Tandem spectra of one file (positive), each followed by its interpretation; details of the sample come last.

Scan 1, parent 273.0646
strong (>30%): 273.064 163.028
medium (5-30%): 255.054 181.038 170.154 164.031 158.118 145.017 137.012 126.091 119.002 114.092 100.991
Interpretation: Formula candidates: C9H13N4O4S+, score 0.15. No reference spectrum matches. Observed at 117 s.

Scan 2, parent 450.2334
strong (>30%): 433.207 [C20H33O10+ (NH3 lost)] 155.070
medium (5-30%): 434.210 389.180 [C18H29O9+ (C2H7NO lost)] 217.107 [C10H17O5+] 184.087 173.081 158.117 [C8H16NO2+] 156.076 114.092 111.044 [C6H7O2+]
weak (<5%): 129.055 [C6H9O3+] 83.050 [C5H7O+]
Interpretation: [M+NH4]+ of C20H32O10; best candidate, uncertain: 1,4,7,14,17,20-hexaoxacyclohexacosane-8,13,21,26-tetrone, O=C1CCCCC(=O)OCCOCCOC(=O)CCCCC(=O)OCCOCCO1. Likely class: Carboxylic acids and derivatives. Observed at 120 s.
Chance of each structure for C20H32O10 [M+NH4]+: 1,4,7,14,17,20-hexaoxacyclohexacosane-8,13,21,26-tetrone, O=C1CCCCC(=O)OCCOCCOC(=O)CCCCC(=O)OCCOCCO1: 0.57 | not listed: 0.43

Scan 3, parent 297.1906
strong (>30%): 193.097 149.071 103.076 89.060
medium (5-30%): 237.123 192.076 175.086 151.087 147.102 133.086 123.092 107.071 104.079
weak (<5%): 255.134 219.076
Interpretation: The ion is C13H29O7+. Some main peaks are unassigned, so the spectrum may be mixed. Observed at 121 s.

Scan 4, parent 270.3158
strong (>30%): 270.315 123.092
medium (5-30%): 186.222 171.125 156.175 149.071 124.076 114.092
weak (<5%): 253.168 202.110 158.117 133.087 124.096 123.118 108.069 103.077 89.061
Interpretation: Best ion formula, uncertain: C18H40N+. Observed at 118 s.

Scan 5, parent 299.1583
strong (>30%): 193.097 [C10H13N2O2+] 175.087 123.092 [C7H11N2+]
medium (5-30%): 299.159 [precursor] 237.123 [C12H17N2O3+ (C2H6O2 lost)] 214.058 194.100 151.087 [C8H11N2O+] 149.071 [C8H9N2O+] 135.055 [C7H7N2O+] 114.092 [C6H12NO+] 107.070 [C4H11O3+] 106.065 [C7H8N+] 89.060 [C4H9O2+]
weak (<5%): 158.118 [C8H16NO2+] 124.095
Interpretation: Best ion formula, uncertain: C14H23N2O5+. Observed at 119 s.

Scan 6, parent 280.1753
strong (>30%): 237.087 219.076 217.107 [C10H17O5+ (C2H9NO lost)] 89.060 [C4H9O2+] 88.076
medium (5-30%): 273.068 260.079 220.083 193.100 193.082 193.063 192.077 177.114 [C8H17O4+] 175.053 173.081 158.117 [C8H16NO2+] 155.072 151.036 149.072 149.025 147.057 133.087 [C6H13O3+] 114.092 111.046 [C6H7O2+] 107.071 [C4H11O3+] 89.080 86.097 83.087 [C6H11+]
Interpretation: Best ion formula, uncertain: C12H26NO6+. A better scan would help confirm this. Observed at 117 s.

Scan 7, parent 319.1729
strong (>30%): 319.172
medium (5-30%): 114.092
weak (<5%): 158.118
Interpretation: The ion is C13H28NaO7+. Another ion of the same compound would help confirm this. Observed at 119 s.

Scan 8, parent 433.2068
strong (>30%): 433.206 [precursor] 155.070
medium (5-30%): 389.180 [C18H29O9+ (C2H4O lost)] 217.107 [C10H17O5+] 173.081 156.074 111.044 [C6H7O2+] 83.050 [C5H7O+]
weak (<5%): 129.055 [C6H9O3+] 127.075 [C7H11O2+]
Interpretation: [M+H]+ of C20H32O10; best candidate, uncertain: 1,4,7,14,17,20-hexaoxacyclohexacosane-8,13,21,26-tetrone, O=C1CCCCC(=O)OCCOCCOC(=O)CCCCC(=O)OCCOCCO1. Likely class: Carboxylic acids and derivatives. Observed at 118 s.
Chance of each structure for C20H32O10 [M+H]+: 1,4,7,14,17,20-hexaoxacyclohexacosane-8,13,21,26-tetrone, O=C1CCCCC(=O)OCCOCCOC(=O)CCCCC(=O)OCCOCCO1: 0.67 | not listed: 0.33

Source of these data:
Source: Homo sapiens
Mass spectrometer: Q Exactive
Preparation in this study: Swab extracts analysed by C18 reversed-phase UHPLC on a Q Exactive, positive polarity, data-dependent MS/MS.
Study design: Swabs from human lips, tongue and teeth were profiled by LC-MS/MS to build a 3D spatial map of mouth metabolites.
Method: C18 RP-UHPLC, Q Exactive, positive mode
Material: mouth swab
Study: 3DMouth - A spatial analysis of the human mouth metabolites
Tags: Human, Swab, Mouth, Teeth
